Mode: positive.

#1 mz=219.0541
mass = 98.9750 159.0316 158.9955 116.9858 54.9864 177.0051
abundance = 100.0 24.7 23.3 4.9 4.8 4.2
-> Likely metal adduct ion. Retention time: 9.8 min.

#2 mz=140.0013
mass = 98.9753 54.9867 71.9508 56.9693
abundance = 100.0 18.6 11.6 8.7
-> Likely inorganic or metal-containing ion. Retention time: 9.9 min.

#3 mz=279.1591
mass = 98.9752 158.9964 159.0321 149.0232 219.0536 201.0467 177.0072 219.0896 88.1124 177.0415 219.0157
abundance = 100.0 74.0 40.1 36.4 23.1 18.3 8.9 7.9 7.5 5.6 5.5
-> Reads as calcium adduct ion (CaC10H27N2O4+). Retention time: 9.9 min.

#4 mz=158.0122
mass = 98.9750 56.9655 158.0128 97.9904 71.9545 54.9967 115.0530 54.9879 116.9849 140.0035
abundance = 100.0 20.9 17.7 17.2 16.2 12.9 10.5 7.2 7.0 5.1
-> Likely inorganic or metal-containing ion. Retention time: 10.0 min.

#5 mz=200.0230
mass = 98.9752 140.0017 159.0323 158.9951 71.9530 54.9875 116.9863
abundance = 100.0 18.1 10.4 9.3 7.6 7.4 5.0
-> Reads as calcium adduct ion (CaC6H10NO4+). Retention time: 10.0 min.

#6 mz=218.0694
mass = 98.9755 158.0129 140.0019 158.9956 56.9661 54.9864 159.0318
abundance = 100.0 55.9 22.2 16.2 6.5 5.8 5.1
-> Reads as calcium adduct ion (CaC7H16NO4+). Retention time: 10.0 min.

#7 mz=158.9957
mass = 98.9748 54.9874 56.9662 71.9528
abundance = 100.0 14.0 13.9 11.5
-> Likely inorganic or metal-containing ion. Retention time: 10.1 min.

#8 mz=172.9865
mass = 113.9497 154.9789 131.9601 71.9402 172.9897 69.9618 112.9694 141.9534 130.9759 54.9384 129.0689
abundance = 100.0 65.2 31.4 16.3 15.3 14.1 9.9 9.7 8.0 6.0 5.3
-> Likely inorganic or metal-containing ion. Retention time: 10.1 min.

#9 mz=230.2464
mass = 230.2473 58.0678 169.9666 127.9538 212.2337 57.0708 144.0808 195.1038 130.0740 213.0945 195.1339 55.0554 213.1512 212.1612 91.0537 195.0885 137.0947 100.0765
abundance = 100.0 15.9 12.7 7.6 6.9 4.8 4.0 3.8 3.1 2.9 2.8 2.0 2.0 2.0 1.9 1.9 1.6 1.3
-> Formula: undetermined. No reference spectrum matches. Retention time: 10.3 min.

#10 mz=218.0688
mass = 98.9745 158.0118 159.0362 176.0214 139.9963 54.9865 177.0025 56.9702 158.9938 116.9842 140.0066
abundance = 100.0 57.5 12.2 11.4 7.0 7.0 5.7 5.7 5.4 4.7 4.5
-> Reads as calcium adduct ion (CaC5H17NO4Na+). Retention time: 10.7 min.

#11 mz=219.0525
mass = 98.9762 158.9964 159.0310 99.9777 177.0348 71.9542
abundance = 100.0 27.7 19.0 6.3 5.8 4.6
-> Likely metal adduct ion. Retention time: 10.7 min.

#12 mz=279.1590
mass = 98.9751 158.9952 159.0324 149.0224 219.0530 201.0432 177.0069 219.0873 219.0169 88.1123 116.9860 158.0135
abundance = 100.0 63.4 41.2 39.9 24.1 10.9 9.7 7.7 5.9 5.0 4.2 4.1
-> Reads as calcium adduct ion (CaC10H27N2O4+). Retention time: 10.8 min.

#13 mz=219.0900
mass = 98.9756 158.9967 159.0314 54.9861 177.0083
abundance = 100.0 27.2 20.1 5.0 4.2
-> Likely metal adduct ion. Retention time: 11.3 min.

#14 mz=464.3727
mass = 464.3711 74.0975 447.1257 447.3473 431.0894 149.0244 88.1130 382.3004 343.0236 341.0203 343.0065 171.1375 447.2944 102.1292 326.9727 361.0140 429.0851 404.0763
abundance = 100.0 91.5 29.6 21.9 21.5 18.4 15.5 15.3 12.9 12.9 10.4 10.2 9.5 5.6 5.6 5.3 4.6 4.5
ion = [precursor] [C4H12N+] - [C28H47O4+] - [C8H5O3+] [C5H14N+] - - - - [C10H19O2+] - - - - - -
-> Best ion formula, uncertain: C28H50NO4+. Retention time: 11.3 min.

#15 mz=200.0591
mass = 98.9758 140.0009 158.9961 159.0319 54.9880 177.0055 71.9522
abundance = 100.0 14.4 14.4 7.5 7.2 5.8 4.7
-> Reads as calcium adduct ion (CaC7H14NO3+). Retention time: 11.3 min.

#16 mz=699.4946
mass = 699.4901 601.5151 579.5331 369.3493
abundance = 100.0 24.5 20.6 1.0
ion = [precursor] [C37H70NaO4+] [C35H72NaO4+] -
-> C37H73NaO8P+; most likely C37H73O8P as [M+Na]+. No structure assigned. Retention time: 11.4 min.

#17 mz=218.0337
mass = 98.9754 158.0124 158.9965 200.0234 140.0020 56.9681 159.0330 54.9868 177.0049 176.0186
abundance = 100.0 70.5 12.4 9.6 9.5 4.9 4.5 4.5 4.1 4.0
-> Reads as calcium adduct ion (CaC6H12NO5+). Retention time: 11.4 min.

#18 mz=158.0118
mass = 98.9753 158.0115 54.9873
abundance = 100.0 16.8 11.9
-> Likely inorganic or metal-containing ion. Retention time: 11.4 min.

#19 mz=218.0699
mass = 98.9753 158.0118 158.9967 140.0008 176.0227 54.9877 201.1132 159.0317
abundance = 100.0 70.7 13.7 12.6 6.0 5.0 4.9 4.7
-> Reads as calcium adduct ion (CaC7H16NO4+). Retention time: 15.2 min.

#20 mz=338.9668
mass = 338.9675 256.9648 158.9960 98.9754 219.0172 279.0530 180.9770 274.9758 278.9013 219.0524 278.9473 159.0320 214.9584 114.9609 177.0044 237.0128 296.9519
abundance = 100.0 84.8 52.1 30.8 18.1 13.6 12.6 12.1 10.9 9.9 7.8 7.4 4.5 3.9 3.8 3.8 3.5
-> Likely inorganic or metal-containing ion. Retention time: 15.3 min.

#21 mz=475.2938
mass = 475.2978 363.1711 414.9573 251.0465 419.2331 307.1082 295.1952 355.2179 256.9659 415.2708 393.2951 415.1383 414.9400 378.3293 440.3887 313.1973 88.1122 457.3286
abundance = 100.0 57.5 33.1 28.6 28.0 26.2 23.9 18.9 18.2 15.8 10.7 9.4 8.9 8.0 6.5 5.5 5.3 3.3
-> Neutral losses: C4H8 to 419.2331, C2H4O2 to 415.2708. Fragments with one fitting formula: 88.1122 C5H14N+. Formula: undetermined. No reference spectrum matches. Retention time: 15.9 min.

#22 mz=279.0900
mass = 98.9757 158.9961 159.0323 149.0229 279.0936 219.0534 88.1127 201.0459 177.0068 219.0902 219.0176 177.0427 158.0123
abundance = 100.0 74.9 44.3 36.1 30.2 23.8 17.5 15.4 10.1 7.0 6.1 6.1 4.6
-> Likely metal adduct ion. Retention time: 16.2 min.

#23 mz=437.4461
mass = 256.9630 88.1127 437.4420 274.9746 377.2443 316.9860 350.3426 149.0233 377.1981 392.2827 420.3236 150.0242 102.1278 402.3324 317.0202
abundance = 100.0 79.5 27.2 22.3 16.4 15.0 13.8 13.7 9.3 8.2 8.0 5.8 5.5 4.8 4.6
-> Fragments with one fitting formula: 102.1278 C6H16N+, 88.1127 C5H14N+. Formula: undetermined. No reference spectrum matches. Retention time: 17.5 min.

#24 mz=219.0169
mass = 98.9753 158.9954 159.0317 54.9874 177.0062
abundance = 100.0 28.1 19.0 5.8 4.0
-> Likely metal adduct ion. Retention time: 18.0 min.

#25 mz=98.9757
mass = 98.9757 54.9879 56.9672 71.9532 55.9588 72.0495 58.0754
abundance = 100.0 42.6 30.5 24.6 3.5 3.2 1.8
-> Likely inorganic or metal-containing ion. Retention time: 18.2 min.

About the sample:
Sample metadata: material: lipid standards; method: positive mode; run type: standard
Data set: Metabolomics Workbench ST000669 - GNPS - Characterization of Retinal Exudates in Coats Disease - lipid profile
